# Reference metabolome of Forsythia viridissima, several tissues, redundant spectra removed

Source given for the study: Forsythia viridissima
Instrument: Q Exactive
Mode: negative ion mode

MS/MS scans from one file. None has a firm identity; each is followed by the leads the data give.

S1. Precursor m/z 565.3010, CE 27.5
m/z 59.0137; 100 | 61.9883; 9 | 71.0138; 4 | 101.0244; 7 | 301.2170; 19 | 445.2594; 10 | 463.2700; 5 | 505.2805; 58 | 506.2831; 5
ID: Tentative formulas, best first: C30H45O10- 0.57. If C30H45O10-: peaks explained: 505.2805 C28H41O8-, 463.2700 C26H39O7-, 445.2594 C26H37O6-, 301.2170 C20H29O2-, 101.0244 C4H5O3-, 71.0138 C3H3O2-, 59.0137 C2H3O2-. Neutral losses: C2H4O2 to 505.2805.

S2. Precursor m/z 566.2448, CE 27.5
m/z 59.0137; 63 <C2H3O2-> | 61.9883; 100 | 71.0138; 6 <C3H3O2-> | 113.0242; 4 | 399.2383; 21 | 417.2486; 4 | 459.2599; 8 <C23H39O9->
ID: Tentative composition C24H40NO14-. (p = 0.51)

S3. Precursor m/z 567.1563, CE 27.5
m/z 59.0138; 12 <C2H3O2-> | 65.0396; 20 <C5H5-> | 71.0138; 15 <C3H3O2-> | 87.0087; 6 <C3H3O3-> | 89.0245; 7 <C3H5O3-> | 101.0244; 8 <C4H5O3-> | 105.0193; 25 <C3H5O4-> | 121.0658; 14 <C8H9O-> | 129.0194; 12 <C5H5O4-> | 139.0401; 33 <C7H7O3-> | 165.0555; 28 <C9H9O3-> | 177.0404; 15 <C6H9O6-> | 183.0662; 15 <C9H11O4-> | 209.0457; 7 <C10H9O5-> | 345.1187; 10 | 389.1084; 16 | 549.1454; 19 | 567.1559; 100 <precursor>
ID: Tentative composition C22H31O17-. (p = 0.83)

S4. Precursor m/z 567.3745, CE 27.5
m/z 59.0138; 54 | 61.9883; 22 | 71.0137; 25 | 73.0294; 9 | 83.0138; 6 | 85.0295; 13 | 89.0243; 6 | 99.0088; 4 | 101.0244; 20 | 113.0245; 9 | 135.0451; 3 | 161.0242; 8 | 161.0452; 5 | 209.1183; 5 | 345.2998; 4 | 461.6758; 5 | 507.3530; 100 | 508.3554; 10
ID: Tentative composition C28H55O11-.

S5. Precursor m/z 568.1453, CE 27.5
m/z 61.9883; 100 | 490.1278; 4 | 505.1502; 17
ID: Tentative formulas, best first: C28H26NO12- 0.27.

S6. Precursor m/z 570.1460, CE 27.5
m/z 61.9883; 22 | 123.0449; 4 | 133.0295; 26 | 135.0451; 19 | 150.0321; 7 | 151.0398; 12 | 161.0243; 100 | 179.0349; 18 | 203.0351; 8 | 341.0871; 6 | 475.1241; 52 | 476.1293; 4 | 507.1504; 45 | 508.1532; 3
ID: Not annotated.

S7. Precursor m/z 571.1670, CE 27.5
m/z 60.9930; 15 <CHO3-> | 61.9882; 9 | 65.0396; 3 | 88.9880; 100 <C2HO4-> | 133.0296; 3 | 139.0401; 3 | 161.0242; 13 <C9H5O3-> | 183.0660; 7 <C9H11O4-> | 373.1293; 3 | 481.1708; 13
ID: Tentative composition C25H31O15-. (p = 0.87)

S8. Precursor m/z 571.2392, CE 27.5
m/z 59.0138; 11 <C2H3O2-> | 71.0138; 7 <C3H3O2-> | 87.0087; 9 <C3H3O3-> | 89.0244; 4 <C3H5O3-> | 96.9601; 3 | 101.0244; 2 <C4H5O3-> | 107.0501; 2 <C7H7O-> | 108.0217; 6 <C6H4O2-•> | 113.0245; 2 <C5H5O3-> | 133.0659; 3 <C9H9O-> | 135.0450; 6 <C8H7O2-> | 135.0817; 3 <C9H11O-> | 171.1388; 5 <C10H19O2-> | 185.1180; 23 <C10H17O3-> | 199.1338; 15 <C11H19O3-> | 209.1187; 3 <C12H17O3-> | 227.1286; 9 <C12H19O4-> | 571.2393; 100 <precursor>
ID: Ion C27H39O13-, likely [M-H]- of C27H40O13; structure open. (p = 0.72).
Candidates for C27H40O13 [M-H]-, with the chance of each: CC=C1C(OC2OC(CO)C(O)C(O)C2O)OC=C(C(=O)OC)C1CC(=O)OCCC(C)CCC=C(C)C(=O)O: 0.15; other: 0.85

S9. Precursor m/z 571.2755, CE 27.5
m/z 59.0138; 54 <C2H3O2-> | 61.9883; 38 | 68.9956; 92 | 71.0138; 35 <C3H3O2-> | 73.0293; 19 <C3H5O2-> | 89.0244; 16 <C3H5O3-> | 101.0243; 27 <C4H5O3-> | 108.0216; 27 <C6H4O2-•> | 112.9856; 98 | 135.0452; 38 <C8H7O2-> | 139.0400; 21 <C7H7O3-> | 161.0243; 25 <C9H5O3-> | 195.1392; 18 <C12H19O2-> | 209.1542; 15 <C13H21O2-> | 213.1494; 100 <C12H21O3-> | 227.1649; 30 <C13H23O3-> | 237.1494; 22 <C14H21O3-> | 255.1601; 45 <C14H23O4->
ID: Tentative composition C28H43O12-. (p = 0.59)

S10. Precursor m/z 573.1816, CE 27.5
m/z 59.0138; 10 <C2H3O2-> | 65.0396; 27 <C5H5-> | 69.0345; 6 <C4H5O-> | 71.0139; 8 <C3H3O2-> | 85.0295; 3 | 89.0245; 3 | 93.0346; 4 <C6H5O-> | 101.0241; 7 <C4H5O3-> | 113.0245; 4 | 119.0502; 4 | 121.0660; 14 <C8H9O-> | 139.0400; 36 <C7H7O3-> | 165.0557; 20 <C9H9O3-> | 183.0660; 24 <C9H11O4-> | 209.0455; 6 <C10H9O5-> | 345.1186; 25 | 389.1086; 100 <C16H21O11-> | 390.1131; 5
ID: Tentative composition C25H33O15-. (p = 0.51)

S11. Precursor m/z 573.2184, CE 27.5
m/z 59.0138; 11 <C2H3O2-> | 65.0396; 58 <C5H5-> | 69.0346; 14 <C4H5O-> | 71.0138; 15 <C3H3O2-> | 99.0452; 22 <C5H7O2-> | 101.0243; 10 <C4H5O3-> | 121.0659; 33 <C8H9O-> | 139.0401; 100 <C7H7O3-> | 165.0555; 40 <C9H9O3-> | 183.0661; 38 <C9H11O4-> | 183.1021; 10 | 209.0454; 50 <C10H9O5-> | 345.1188; 32 <C15H21O9-> | 389.1089; 43 <C16H21O11-> | 471.1499; 12 | 511.2179; 21 | 555.2077; 38 | 573.2178; 28 <precursor>
ID: Tentative composition C26H37O14-. (p = 0.82)

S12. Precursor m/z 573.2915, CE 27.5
m/z 59.0137; 10 <C2H3O2-> | 61.9883; 4 | 65.0396; 47 <C5H5-> | 71.0138; 6 <C3H3O2-> | 89.0244; 6 <C3H5O3-> | 93.0344; 4 | 96.9600; 13 | 101.0244; 5 <C4H5O3-> | 116.9284; 4 | 119.0503; 4 | 121.0658; 17 <C8H9O-> | 139.0400; 54 <C7H7O3-> | 165.0555; 16 <C9H9O3-> | 183.0660; 100 <C9H11O4-> | 184.0694; 5
ID: Tentative composition C28H45O12-. (p = 0.65)

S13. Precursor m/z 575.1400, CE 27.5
m/z 55.0188; 4 <C3H3O-> | 69.0345; 100 <C4H5O-> | 79.0189; 6 <C5H3O-> | 95.0138; 3 | 97.0294; 19 <C5H5O2-> | 99.0087; 27 <C4H3O3-> | 141.0194; 12 <C6H5O4-> | 185.0090; 76 <C7H5O6-> | 575.1387; 5 <precursor>
ID: Ion C27H27O14-, likely [M-H]- of C27H28O14; structure open. (p = 0.86)

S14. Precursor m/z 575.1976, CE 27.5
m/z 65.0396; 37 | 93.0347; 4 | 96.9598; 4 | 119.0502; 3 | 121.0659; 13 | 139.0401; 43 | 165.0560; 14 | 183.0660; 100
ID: Tentative formulas, best first: C19H36N4O14P- 0.09. Small ions: 139.0401 C7H7O3-, 121.0659 C8H9O-, 65.0396 C5H5-.

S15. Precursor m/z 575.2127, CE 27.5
m/z 59.0138; 16 <C2H3O2-> | 83.0138; 63 <C4H3O2-> | 93.0344; 4 | 121.0295; 39 <C7H5O2-> | 136.0528; 21 <C8H8O2-•> | 168.0427; 5 | 356.1264; 42 <C20H20O6-•> | 371.1495; 100 | 372.1531; 5
ID: Tentative composition C29H35O12-. (p = 0.64).
Candidates for C29H36O12 [M-H]-, with the chance of each: COc1ccc(CC2COC(=O)C2Cc2ccc(OC3OC(COC(C)=O)C(O)C(O)C3O)c(OC)c2)cc1OC: 0.11; other: 0.89

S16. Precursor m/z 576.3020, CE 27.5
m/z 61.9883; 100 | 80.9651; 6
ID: Tentative formulas, best first: C31H46NO7S- 0.16.

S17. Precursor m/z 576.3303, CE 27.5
m/z 59.0138; 26 <C2H3O2-> | 78.9590; 28 <O3P-> | 152.9959; 5 <C3H6O5P-> | 168.0428; 3 | 224.0692; 11 <C7H15NO5P-> | 277.2170; 100 <C18H29O2-> | 278.2205; 6 | 502.2938; 93 <C25H45NO7P- loss of C3H6O2> | 503.2977; 9
ID: Ion C28H51NO9P-, likely [M+CH3COO]- of C26H48NO7P; structure open. Likely class: Glycerophospholipids. (p = 0.85)

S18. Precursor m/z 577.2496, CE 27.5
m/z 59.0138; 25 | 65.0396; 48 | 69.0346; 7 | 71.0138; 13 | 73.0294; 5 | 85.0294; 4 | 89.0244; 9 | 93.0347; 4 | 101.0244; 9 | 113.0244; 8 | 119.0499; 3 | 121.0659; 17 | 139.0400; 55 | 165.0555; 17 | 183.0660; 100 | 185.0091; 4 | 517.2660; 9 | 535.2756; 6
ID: Small ions: 139.0400 C7H7O3-, 121.0659 C8H9O-, 113.0244 C5H5O3-, 101.0244 C4H5O3-, 89.0244 C3H5O3-, 73.0294 C3H5O2-, 71.0138 C3H3O2-, 69.0346 C4H5O-, 65.0396 C5H5-, 59.0138 C2H3O2-.

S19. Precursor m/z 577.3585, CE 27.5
m/z 59.0138; 100 <C2H3O2-> | 61.9883; 7 | 69.9208; 3 | 71.0137; 8 <C3H3O2-> | 73.0294; 3 | 83.0136; 4 <C4H3O2-> | 85.0294; 7 <C4H5O2-> | 89.0245; 7 <C3H5O3-> | 101.0245; 7 <C4H5O3-> | 113.0244; 5 <C5H5O3-> | 473.3476; 41 | 474.3514; 4 | 491.3585; 24 <C26H51O8- loss of C3H2O3> | 533.3677; 4
ID: Tentative composition C29H53O11-. (p = 0.51)

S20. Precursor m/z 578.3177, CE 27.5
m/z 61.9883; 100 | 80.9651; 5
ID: Tentative formulas, best first: C31H48NO7S- 0.15.

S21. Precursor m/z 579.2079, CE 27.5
m/z 59.0138; 100 <C2H3O2-> | 96.9600; 4 | 175.0397; 5 <C10H7O3-> | 297.0767; 9 <C17H13O5-> | 309.0779; 11 <C18H13O5-> | 309.1136; 4 | 312.1000; 9 | 324.1000; 9 | 327.1234; 41 | 339.1233; 41
ID: [M+CH3COO]- of C26H32O11; probably Dehydrodiconiferyl alcohol 4-O-beta-D-glucopyranoside, COc1cc(C2Oc3c(OC)cc(C=CCO)cc3C2CO)ccc1OC1OC(CO)C(O)C(O)C1O or a near isomer. Likely class: 2-arylbenzofuran flavonoids. (p = 0.80).
Candidates for C26H32O11 [M+CH3COO]-, with the chance of each: Dehydrodiconiferyl alcohol 4-O-beta-D-glucopyranoside, COc1cc(C2Oc3c(OC)cc(C=CCO)cc3C2CO)ccc1OC1OC(CO)C(O)C(O)C1O: 0.36; COc1cc(C2Oc3c(OC)cc(C=CCO)cc3C2COC2OC(CO)C(O)C(O)C2O)ccc1O: 0.10; COc1cc(C2Oc3c(OC)cc(C=CCOC4OC(CO)C(O)C(O)C4O)cc3C2CO)ccc1O: 0.10; COc1cc(C2Oc3c(OC)cc(C4(O)CC4)cc3C2CO)ccc1OC1OC(CO)C(O)C(O)C1O: 0.04; other: 0.40

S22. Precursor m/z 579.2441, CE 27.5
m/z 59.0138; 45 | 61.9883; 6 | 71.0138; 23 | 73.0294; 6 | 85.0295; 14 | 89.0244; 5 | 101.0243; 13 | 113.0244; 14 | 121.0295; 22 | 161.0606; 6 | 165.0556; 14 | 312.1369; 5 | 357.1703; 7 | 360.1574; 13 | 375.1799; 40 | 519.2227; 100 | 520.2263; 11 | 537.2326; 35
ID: Ion formula C29H39O12-; adduct and structure open.

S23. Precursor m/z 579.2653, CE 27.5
m/z 59.0138; 57 <C2H3O2-> | 61.9882; 13 | 71.0138; 42 <C3H3O2-> | 73.0294; 13 <C3H5O2-> | 85.0293; 10 <C4H5O2-> | 89.0244; 71 <C3H5O3-> | 99.0087; 22 <C4H3O3-> | 101.0244; 36 <C4H5O3-> | 111.0084; 9 <C5H3O3-> | 113.0244; 13 <C5H5O3-> | 125.0243; 8 <C6H5O3-> | 131.0345; 10 <C5H7O4-> | 149.0455; 45 <C5H9O5-> | 191.0561; 16 <C7H11O6-> | 251.0763; 7 | 297.1123; 7 | 519.2440; 100 | 520.2466; 8
ID: Ion formula C26H43O14-; adduct and structure open. (p = 1.00)

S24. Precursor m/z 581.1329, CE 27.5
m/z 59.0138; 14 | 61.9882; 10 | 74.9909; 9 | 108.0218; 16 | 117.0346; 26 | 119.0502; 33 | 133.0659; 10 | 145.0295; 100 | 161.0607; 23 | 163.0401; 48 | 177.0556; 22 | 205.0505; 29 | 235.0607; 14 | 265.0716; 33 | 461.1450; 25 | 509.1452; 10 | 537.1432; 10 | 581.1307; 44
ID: Neutral losses: CO2 to 537.1432. Small ions: 59.0138 C2H3O2-.

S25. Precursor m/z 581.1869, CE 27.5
m/z 59.0138; 11 <C2H3O2-> | 61.9883; 20 | 71.0138; 14 <C3H3O2-> | 87.0086; 19 <C3H3O3-> | 125.0243; 18 <C6H5O3-> | 149.0244; 18 <C8H5O3-> | 150.0322; 64 <C8H6O3-•> | 151.0401; 8 <C8H7O3-> | 163.0400; 10 <C9H7O3-> | 165.0556; 76 <C9H9O3-> | 166.0271; 10 <C8H6O4-•> | 173.0092; 8 <C6H5O6-> | 174.0168; 11 <C6H6O6-•> | 178.0634; 9 <C10H10O3-•> | 181.0507; 19 <C9H9O4-> | 195.0660; 25 <C10H11O4-> | 475.1606; 28 <C24H27O10-> | 581.1878; 100 <precursor>
ID: Tentative composition C27H33O14-. (p = 0.83)
